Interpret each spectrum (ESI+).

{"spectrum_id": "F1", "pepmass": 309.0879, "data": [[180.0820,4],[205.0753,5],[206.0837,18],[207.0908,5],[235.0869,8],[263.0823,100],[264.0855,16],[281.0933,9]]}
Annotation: Mass differences fit CH2O2 to 263.0823. [M+H]+ of C17H12N2O4, probably Flazin, O=C(O)c1cc2c([nH]c3ccccc32)c(-c2ccc(CO)o2)n1. Retention time: 4.6 min.
Structure candidates for C17H12N2O4 [M+H]+, most likely first: Flazin, O=C(O)c1cc2c([nH]c3ccccc32)c(-c2ccc(CO)o2)n1 0.81; not listed 0.19

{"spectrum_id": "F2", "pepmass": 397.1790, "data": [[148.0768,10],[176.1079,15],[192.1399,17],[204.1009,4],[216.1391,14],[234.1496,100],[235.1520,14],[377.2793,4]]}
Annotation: Tentative composition C19H29N2O5S+. Retention time: 4.2 min.

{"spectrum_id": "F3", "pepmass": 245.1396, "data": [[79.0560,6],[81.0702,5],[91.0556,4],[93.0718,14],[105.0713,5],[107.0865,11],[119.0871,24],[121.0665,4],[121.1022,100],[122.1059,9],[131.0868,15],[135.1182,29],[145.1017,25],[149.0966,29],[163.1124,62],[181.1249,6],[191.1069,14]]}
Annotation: Main product ions: 163.1124 C11H15O+, 149.0966 C10H13O+, 145.1017 C11H13+, 135.1182 C10H15+, 121.1022 C9H13+, 119.0871 C9H11+. C12H21O5+; most likely C12H20O5 as [M+H]+. No structure assigned. Retention time: 3.6 min.

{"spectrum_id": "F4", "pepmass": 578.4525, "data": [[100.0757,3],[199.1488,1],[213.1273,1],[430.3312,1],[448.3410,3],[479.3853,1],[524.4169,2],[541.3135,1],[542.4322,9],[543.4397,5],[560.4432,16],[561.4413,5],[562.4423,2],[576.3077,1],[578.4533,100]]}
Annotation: Mass differences fit H2O to 560.4432, 2 H2O to 542.4322. C33H60N3O5+; most likely C33H59N3O5 as [M+H]+. No structure assigned. Likely class: Steroids and steroid derivatives. A better scan would help confirm this. Retention time: 4.8 min.
Structure candidates for C33H59N3O5 [M+H]+, most likely first: CC(=O)NCCCCNCCCNC(=O)CCC(C)C1CCC2C3C(O)C(O)C4CC(O)CCC4(C)C3CCC12C 0.16; N-acetyl-spermidine-CA, CC(=O)NCCCCNCCCNC(=O)CCC(C)C1CCC2C3C(O)CC4CC(O)CCC4(C)C3CC(O)C12C 0.15; CC(=O)NCCCNCCCCNC(=O)CCC(C)C1CCC2C3C(O)CC4CC(O)CCC4(C)C3CC(O)C12C (in silico) 0.10; not listed 0.59

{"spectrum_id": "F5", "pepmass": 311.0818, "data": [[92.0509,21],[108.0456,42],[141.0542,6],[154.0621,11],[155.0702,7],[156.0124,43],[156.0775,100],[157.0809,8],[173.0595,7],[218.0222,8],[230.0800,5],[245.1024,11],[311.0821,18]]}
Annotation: [M+H]+ of C12H14N4O4S, probably Sulfadimethoxine, COc1cc(NS(=O)(=O)c2ccc(N)cc2)nc(OC)n1. Likely class: Benzene and substituted derivatives. Retention time: 4.4 min.
Structure candidates for C12H14N4O4S [M+H]+, most likely first: Sulfadimethoxine, COc1cc(NS(=O)(=O)c2ccc(N)cc2)nc(OC)n1 0.79; sulphamoprine, COc1cc(OC)nc(NS(=O)(=O)c2ccc(N)cc2)n1 0.09; Sulfadoxine, COc1ncnc(NS(=O)(=O)c2ccc(N)cc2)c1OC 0.05; not listed 0.07

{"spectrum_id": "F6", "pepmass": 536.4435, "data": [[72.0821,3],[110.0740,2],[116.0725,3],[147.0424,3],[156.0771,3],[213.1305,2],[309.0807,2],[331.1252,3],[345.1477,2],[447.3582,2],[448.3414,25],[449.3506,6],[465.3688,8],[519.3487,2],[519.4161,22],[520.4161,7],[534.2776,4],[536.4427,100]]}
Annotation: Assigned ions: 520.4161 C30H54N3O4+, 519.4161 C31H55N2O4+, 465.3688 C27H49N2O4+, 156.0771 C6H10N3O2+. C31H58N3O4+; most likely C31H57N3O4 as [M+H]+. No structure assigned. Retention time: 4.1 min.
Structure candidates for C31H57N3O4 [M+H]+, most likely first: CC(CCC(=O)NCCCNCCCCN)C1CCC2C3C(O)C(O)C4CC(O)CCC4(C)C3CCC12C (in silico) 0.13; Spermidine-CA, CC(CCC(=O)NCCCNCCCCN)C1CCC2C3C(O)CC4CC(O)CCC4(C)C3CC(O)C12C (in silico) 0.03; not listed 0.84

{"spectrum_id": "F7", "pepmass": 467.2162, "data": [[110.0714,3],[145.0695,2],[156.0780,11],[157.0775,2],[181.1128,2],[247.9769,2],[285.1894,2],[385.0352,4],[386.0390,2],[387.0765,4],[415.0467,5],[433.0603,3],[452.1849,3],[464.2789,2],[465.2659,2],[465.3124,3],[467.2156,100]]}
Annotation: Ion formula C24H32N2NaO6+; adduct and structure open. Another ion of the same compound would help confirm this. Retention time: 4.2 min.

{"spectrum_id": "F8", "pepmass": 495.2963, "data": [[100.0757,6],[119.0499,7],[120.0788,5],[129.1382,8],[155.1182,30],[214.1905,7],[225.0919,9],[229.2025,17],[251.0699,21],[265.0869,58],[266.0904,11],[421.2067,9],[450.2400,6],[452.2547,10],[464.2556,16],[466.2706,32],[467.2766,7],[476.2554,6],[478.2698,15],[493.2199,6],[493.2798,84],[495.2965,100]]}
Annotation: Mass differences fit NH3 to 478.2698, CH5N to 464.2556. C28H39N4O4+; most likely C28H38N4O4 as [M+H]+. No structure assigned. A better scan would help confirm this. Retention time: 3.6 min.
Structure candidates for C28H38N4O4 [M+H]+, most likely first: O=C1CC2NCCCNCCCCN(CCCN1)C(=O)CCc1ccc(O)c(c1)Oc1ccc2cc1 (in silico) 0.15; not listed 0.85

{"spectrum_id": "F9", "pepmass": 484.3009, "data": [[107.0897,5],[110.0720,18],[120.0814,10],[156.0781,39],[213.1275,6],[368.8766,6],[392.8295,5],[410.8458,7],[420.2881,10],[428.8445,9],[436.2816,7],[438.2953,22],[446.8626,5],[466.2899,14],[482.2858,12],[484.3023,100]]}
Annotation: Mass differences fit H2O to 466.2899, CH2O2 to 438.2953, CH2O2 + H2O to 420.2881. Fragments with one fitting formula: 120.0814 C8H10N+. Retention time: 4.3 min.

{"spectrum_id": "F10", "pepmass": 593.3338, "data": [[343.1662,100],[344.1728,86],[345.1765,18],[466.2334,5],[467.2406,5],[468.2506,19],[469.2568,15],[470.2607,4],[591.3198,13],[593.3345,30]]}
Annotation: Fragments: 468.2506 C26H34N3O5+, 466.2334 C26H32N3O5+, 343.1662 C19H23N2O4+. C33H45N4O6+; most likely C33H44N4O6 as [M+H]+. No structure assigned. Retention time: 4.6 min.
Structure candidates for C33H44N4O6 [M+H]+, most likely first: CCC1=C(C)C(=O)NC1CC1=NC(=Cc2[nH]c(CC3NC(=O)C(CC)C3C)c(C)c2CCC(=O)O)C(CCC(=O)O)=C1C (in silico) 0.12; CCC=C(C)C(Cc1[nH]c(C=C2N=C(CC3NC(=O)C(C)=C3CC)C(C)=C2CCC(=O)O)c(CCC(=O)O)c1C)NC=O 0.04; not listed 0.84

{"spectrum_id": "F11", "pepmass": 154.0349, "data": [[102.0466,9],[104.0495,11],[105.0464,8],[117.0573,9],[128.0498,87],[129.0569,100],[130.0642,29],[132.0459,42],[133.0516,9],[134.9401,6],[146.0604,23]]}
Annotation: Not annotated. Retention time: 3.5 min.

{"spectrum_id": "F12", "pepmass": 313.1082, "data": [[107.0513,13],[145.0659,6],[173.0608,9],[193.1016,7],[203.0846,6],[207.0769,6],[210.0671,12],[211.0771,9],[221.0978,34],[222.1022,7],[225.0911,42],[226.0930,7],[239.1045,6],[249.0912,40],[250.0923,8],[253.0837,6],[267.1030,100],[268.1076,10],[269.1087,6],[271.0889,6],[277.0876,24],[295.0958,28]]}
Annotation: Mass differences fit 2 H2O to 277.0876, CH2O2 to 267.1030. Assigned ions: 277.0876 C18H13O3+, 267.1030 C17H15O3+, 249.0912 C17H13O2+, 225.0911 C15H13O2+, 221.0978 C16H13O+, 173.0608 C11H9O2+. C18H17O5+; most likely C18H16O5 as [M+H]+. No structure assigned. Retention time: 4.2 min.

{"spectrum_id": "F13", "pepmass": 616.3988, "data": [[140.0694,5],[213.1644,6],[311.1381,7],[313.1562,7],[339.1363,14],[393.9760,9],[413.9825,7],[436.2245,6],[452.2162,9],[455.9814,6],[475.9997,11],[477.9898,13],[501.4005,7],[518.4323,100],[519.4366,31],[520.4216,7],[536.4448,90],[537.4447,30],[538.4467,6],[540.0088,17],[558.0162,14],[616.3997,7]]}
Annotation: Mass differences fit SO3 to 536.4448. C31H58N3O7S+; most likely C31H57N3O7S as [M+H]+. No structure assigned. Retention time: 4.5 min.

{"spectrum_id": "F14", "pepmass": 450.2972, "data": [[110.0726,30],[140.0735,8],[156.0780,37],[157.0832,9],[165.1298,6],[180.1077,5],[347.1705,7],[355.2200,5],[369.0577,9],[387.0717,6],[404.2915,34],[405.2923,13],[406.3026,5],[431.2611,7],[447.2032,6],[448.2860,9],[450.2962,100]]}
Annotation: Mass differences fit CH2O2 to 404.2915. Fragment formulas: 404.2915 C23H38N3O3+, 156.0780 C6H10N3O2+, 110.0726 C5H8N3+. C24H40N3O5+; most likely C24H39N3O5 as [M+H]+. No structure assigned. Retention time: 4.7 min.

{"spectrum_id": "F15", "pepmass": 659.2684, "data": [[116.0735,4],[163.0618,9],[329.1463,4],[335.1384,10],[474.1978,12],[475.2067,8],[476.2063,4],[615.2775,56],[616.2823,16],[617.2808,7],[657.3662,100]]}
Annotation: Ion formula C33H40N4NaO9+; adduct and structure open. Another ion of the same compound would help confirm this. Some main peaks are unassigned, so the spectrum may be mixed. Retention time: 4.0 min.

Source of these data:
Sample origin: Mus musculus
Instrument: maXis
Preparation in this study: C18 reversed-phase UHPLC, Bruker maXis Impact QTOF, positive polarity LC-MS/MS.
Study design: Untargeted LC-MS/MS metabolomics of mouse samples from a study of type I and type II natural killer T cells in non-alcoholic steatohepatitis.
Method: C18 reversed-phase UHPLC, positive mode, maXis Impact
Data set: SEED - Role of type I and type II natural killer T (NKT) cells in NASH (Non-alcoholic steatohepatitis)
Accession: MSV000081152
